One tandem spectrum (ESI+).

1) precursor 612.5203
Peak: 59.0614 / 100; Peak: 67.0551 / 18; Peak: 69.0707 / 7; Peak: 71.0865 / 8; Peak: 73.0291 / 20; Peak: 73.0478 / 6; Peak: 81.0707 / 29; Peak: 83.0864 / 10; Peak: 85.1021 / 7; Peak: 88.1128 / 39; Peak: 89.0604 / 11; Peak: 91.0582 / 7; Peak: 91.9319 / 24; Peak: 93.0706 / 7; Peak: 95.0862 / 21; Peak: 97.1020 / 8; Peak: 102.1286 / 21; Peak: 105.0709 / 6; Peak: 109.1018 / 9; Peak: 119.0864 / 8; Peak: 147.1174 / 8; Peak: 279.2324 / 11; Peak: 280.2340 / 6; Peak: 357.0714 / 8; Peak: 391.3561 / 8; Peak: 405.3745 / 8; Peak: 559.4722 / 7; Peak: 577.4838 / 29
Best ion formula, uncertain: C36H70NO6+. This ion alone may not settle the call. Estimated probability 0.70. Retention time: 7.6 min.
Annotated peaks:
- 67.0551: C5H7+
- 69.0707: C5H9+
- 71.0865: C5H11+
- 73.0291: C3H5O2+
- 81.0707: C6H9+
- 83.0864: C6H11+
- 85.1021: C6H13+
- 93.0706: C7H9+
- 95.0862: C7H11+
- 97.1020: C7H13+
- 105.0709: C8H9+
- 109.1018: C8H13+
- 119.0864: C9H11+
- 147.1174: C11H15+
- 279.2324: C18H31O2+
- 405.3745: C27H49O2+
- 559.4722: C36H63O4+
- 577.4838: C36H65O5+

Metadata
Sample origin: Homo sapiens
Mass spectrometer: Q-Exactive
Preparation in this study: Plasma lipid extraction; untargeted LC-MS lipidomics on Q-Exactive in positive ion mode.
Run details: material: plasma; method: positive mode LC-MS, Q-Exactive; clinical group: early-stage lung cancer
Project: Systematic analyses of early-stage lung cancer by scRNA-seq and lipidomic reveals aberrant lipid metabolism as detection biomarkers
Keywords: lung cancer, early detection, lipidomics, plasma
